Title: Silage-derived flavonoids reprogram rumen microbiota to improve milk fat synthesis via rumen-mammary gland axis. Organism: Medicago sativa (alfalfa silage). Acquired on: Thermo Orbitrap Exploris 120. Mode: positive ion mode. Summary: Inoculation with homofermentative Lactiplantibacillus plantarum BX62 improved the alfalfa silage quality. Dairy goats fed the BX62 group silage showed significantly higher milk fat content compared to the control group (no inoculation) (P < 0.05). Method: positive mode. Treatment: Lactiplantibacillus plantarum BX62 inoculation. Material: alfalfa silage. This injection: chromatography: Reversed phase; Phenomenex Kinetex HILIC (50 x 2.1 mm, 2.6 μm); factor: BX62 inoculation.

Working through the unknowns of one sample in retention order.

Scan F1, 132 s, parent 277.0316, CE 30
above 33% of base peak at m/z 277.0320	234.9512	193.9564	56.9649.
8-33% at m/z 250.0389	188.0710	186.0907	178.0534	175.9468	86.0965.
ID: No confident formula. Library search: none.

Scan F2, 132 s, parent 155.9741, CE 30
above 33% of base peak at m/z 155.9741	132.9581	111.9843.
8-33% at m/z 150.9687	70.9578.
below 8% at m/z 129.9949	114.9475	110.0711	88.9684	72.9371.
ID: Reads as inorganic or metal-containing ion.

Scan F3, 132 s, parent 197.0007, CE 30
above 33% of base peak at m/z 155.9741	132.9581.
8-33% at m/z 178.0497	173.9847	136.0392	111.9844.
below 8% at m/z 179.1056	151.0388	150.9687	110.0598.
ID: Reads as inorganic or metal-containing ion.

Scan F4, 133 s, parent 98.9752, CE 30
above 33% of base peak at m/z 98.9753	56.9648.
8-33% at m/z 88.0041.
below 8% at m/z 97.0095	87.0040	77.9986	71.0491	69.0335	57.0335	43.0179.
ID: Neutral losses: C2H2O to 56.9648. No confident formula. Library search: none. The spectrum may be mixed.

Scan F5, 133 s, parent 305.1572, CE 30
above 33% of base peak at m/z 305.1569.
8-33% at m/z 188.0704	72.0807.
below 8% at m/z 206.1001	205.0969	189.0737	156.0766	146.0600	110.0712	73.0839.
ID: Composition C12H26NaO7+; not identified further. Another ion of the same compound would help confirm this.

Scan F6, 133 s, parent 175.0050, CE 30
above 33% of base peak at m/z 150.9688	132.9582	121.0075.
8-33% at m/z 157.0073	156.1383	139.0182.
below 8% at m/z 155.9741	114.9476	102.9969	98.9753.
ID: Reads as inorganic or metal-containing ion. The spectrum may be mixed.

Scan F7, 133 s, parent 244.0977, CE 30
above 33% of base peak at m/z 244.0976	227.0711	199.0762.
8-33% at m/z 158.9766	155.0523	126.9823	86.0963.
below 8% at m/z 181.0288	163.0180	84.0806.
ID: Ion C9H19NNaO3S+, likely [M+Na]+ of C9H19NO3S; structure open.
Peak assignments: 84.0806 = C5H10N+; 86.0963 = C5H12N+; 126.9823 = C3H4NaO2S+; 155.0523 = C8H11OS+ (loss of CH8NNaO2); 199.0762 = C8H16NaO2S+ (loss of CH3NO); 227.0711 = C9H16NaO3S+ (loss of NH3); 244.0976 = C9H19NNaO3S+ (precursor)
Chance of each structure for C9H19NO3S [M+Na]+: 0.14 3-sulfanylhexan-1-ol-cysteine, CCCC(CCO)SCC(N)C(=O)O; 0.86 other

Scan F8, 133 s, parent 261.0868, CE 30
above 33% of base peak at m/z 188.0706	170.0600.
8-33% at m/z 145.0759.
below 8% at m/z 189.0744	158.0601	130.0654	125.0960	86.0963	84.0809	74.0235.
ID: Tentative composition C13H13N2O4+.
Peak assignments: 74.0235 = C2H4NO2+; 145.0759 = C9H9N2+; 158.0601 = C10H8NO+; 170.0600 = C11H8NO+ (loss of C2H5NO3); 188.0706 = C11H10NO2+ (loss of C2H3NO2)

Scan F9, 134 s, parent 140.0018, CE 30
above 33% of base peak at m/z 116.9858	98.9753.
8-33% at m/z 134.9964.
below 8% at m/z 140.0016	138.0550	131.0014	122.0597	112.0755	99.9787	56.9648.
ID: Reads as inorganic or metal-containing ion.

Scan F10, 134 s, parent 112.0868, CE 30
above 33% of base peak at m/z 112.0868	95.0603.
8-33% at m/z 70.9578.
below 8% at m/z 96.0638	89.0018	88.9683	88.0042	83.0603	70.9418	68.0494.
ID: [M+H]+ of C5H9N3; best candidate, uncertain: Histamine, NCCc1c[nH]cn1. This spectrum alone may not be enough to confirm it.
Peak assignments: 83.0603 = C4H7N2+ (loss of CH3N); 95.0603 = C5H7N2+ (loss of NH3); 112.0868 = C5H10N3+ (precursor)
Chance of each structure for C5H9N3 [M+H]+: 0.67 Histamine, NCCc1c[nH]cn1; 0.33 other

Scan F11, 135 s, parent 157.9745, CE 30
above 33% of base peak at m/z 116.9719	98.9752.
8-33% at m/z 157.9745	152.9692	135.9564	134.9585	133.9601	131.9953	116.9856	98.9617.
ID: Reads as inorganic or metal-containing ion.

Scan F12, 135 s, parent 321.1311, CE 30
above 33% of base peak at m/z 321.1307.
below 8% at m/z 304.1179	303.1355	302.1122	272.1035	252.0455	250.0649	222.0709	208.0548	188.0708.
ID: No confident formula. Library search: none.

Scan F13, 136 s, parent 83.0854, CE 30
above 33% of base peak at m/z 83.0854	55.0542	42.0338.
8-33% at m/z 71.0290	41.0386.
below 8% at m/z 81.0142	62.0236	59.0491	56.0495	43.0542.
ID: Composition C6H11+; not identified further.

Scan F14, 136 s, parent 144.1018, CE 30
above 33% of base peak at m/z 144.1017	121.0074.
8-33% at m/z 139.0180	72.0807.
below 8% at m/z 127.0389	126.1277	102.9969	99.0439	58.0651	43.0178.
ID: Composition C7H14NO2+; not identified further. May be an in-source fragment. The spectrum may be mixed.

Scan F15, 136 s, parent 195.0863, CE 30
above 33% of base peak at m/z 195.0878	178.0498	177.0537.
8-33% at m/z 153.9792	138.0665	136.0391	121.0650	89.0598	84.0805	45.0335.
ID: Low-mass fragments fit 138.0665 C6H8N3O+, 89.0598 C4H9O2+, 84.0805 C5H10N+, 45.0335 C2H5O+. Often a marker: 89.0598 (polyethylene glycol unit), 84.0805 (lysine or pipecolate immonium); isomers are possible. No confident formula. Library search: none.

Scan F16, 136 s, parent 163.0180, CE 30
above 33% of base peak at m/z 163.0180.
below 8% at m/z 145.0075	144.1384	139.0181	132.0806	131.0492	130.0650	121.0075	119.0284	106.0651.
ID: Neutral losses: H2O to 145.0075, C2H2O to 121.0075, CO2 to 119.0284. No confident formula. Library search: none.

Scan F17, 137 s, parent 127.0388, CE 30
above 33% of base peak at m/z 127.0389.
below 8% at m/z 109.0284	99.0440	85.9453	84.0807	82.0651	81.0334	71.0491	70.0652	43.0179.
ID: Neutral losses: H2O to 109.0284, CO to 99.0440, CH2O2 to 81.0334. Low-mass fragments fit 109.0284 C6H5O2+, 99.0440 C5H7O2+, 81.0334 C5H5O+, 71.0491 C4H7O+, 43.0179 C2H3O+. No confident formula. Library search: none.

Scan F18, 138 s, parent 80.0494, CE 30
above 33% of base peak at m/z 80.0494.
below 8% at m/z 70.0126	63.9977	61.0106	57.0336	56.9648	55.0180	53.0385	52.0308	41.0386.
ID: Tentative composition C5H6N+.

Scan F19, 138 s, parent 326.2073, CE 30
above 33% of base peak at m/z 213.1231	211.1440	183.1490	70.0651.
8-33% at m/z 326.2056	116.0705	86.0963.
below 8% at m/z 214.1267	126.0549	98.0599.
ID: [M+H]+ of C16H27N3O4; a weak lead is Ile-Pro-Pro, CCC(C)C(N)C(=O)N1CCCC1C(=O)N1CCCC1C(=O)O or something close to it. Likely class: Polypeptides.
Peak assignments: 70.0651 = C4H8N+; 86.0963 = C5H12N+; 98.0599 = C5H8NO+; 116.0705 = C5H10NO2+; 183.1490 = C10H19N2O+; 211.1440 = C11H19N2O2+; 213.1231 = C10H17N2O3+; 326.2056 = C16H28N3O4+ (precursor)
Chance of each structure for C16H27N3O4 [M+H]+: 0.56 Ile-Pro-Pro, CCC(C)C(N)C(=O)N1CCCC1C(=O)N1CCCC1C(=O)O; 0.13 Leu-Pro-Pro, CC(C)CC(N)C(=O)N1CCCC1C(=O)N1CCCC1C(=O)O; 0.31 other

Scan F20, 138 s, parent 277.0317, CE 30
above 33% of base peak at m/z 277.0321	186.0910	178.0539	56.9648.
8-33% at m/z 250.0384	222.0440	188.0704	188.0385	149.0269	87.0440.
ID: Low-mass fragments fit 87.0440 C4H7O2+. No confident formula. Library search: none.

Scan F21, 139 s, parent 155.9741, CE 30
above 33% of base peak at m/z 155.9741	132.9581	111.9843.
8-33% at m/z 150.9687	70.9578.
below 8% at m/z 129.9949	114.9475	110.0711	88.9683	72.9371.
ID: Reads as inorganic or metal-containing ion.

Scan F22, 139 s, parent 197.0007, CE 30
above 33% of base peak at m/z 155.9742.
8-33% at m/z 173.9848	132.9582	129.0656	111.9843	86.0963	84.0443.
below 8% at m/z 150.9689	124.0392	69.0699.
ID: No confident formula. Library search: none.

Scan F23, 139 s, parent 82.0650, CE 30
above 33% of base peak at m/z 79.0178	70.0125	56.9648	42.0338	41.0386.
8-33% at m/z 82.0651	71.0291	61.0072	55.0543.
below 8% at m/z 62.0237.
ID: Tentative composition C5H8N+. Another ion of the same compound would help confirm this. Some main peaks are unassigned, so the spectrum may be mixed. The spectrum may be mixed.

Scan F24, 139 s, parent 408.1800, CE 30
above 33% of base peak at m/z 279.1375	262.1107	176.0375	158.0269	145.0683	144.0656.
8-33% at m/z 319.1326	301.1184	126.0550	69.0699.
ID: Tentative composition C16H30N3O7S+.
Peak assignments: 69.0699 = C5H9+; 126.0550 = C6H8NO2+; 144.0656 = C6H10NO3+; 145.0683 = C7H13OS+; 158.0269 = C6H8NO2S+; 176.0375 = C6H10NO3S+; 262.1107 = C11H20NO4S+; 279.1375 = C11H23N2O4S+; 319.1326 = C13H23N2O5S+ (loss of C3H7NO2)

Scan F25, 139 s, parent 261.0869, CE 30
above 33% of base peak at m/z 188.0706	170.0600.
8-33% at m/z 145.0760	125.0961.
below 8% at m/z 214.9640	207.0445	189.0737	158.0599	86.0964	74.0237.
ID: [M+H]+ of C13H12N2O4; best candidate, uncertain: O=C(O)C1Cc2c([nH]c3ccccc23)C(C(=O)O)N1.
Peak assignments: 74.0237 = C2H4NO2+; 145.0760 = C9H9N2+; 158.0599 = C10H8NO+; 170.0600 = C11H8NO+ (loss of C2H5NO3); 188.0706 = C11H10NO2+ (loss of C2H3NO2)
Chance of each structure for C13H12N2O4 [M+H]+: 0.70 O=C(O)C1Cc2c([nH]c3ccccc23)C(C(=O)O)N1; 0.30 other

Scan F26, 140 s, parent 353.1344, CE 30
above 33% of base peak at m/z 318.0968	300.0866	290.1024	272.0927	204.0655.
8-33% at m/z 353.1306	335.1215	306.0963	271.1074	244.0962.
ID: Tentative composition C16H21N2O7+.
Peak assignments: 204.0655 = C11H10NO3+; 244.0962 = C14H14NO3+; 271.1074 = C15H15N2O3+ (loss of CH6O4); 290.1024 = C15H16NO5+ (loss of CH5NO2); 300.0866 = C16H14NO5+ (loss of 2 H2O + NH3); 306.0963 = C15H16NO6+ (loss of CH5NO); 318.0968 = C16H16NO6+ (loss of H2O + NH3); 353.1306 = C16H21N2O7+ (precursor)

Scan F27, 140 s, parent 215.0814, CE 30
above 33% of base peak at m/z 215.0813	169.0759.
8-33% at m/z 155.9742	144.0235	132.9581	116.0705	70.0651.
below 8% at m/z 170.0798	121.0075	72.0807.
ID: Ion C12H11N2O2+, likely [M+H]+ of C12H10N2O2; structure open.
Peak assignments: 169.0759 = C11H9N2+ (loss of CH2O2); 215.0813 = C12H11N2O2+ (precursor)
Chance of each structure for C12H10N2O2 [M+H]+: 0.24 4,9-dihydro-3H-pyrido[3,4-b]indole-3-carboxylic acid, O=C(O)C1Cc2c([nH]c3ccccc23)C=N1; 0.76 other

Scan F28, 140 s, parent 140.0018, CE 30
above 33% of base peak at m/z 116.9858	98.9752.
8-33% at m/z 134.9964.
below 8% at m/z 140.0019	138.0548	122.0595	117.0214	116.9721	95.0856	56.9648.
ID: Reads as inorganic or metal-containing ion.

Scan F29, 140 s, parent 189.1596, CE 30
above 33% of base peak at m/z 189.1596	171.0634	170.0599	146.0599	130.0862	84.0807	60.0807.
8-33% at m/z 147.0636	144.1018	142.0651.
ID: Composition C9H21N2O2+; not identified further.

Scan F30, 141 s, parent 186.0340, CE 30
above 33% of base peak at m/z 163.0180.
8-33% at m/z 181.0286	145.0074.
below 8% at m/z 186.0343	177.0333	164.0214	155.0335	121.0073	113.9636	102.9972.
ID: Reads as metal adduct ion.

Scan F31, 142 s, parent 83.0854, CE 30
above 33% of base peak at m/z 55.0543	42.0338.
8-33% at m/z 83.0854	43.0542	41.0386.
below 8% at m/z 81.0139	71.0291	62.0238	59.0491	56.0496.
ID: Composition C6H11+; not identified further.

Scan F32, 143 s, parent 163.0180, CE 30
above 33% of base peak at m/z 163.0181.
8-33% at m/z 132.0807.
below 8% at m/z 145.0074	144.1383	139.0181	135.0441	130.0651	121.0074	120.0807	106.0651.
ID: Neutral losses: H2O to 145.0074, C2H2O to 121.0074. No confident formula. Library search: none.

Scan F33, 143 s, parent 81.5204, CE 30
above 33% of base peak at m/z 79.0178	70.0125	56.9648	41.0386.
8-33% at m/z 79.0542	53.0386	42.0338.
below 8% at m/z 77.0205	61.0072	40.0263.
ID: No confident formula. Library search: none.

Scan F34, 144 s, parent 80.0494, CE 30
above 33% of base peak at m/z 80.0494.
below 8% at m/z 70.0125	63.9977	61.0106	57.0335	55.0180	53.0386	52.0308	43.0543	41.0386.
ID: Tentative composition C5H6N+.
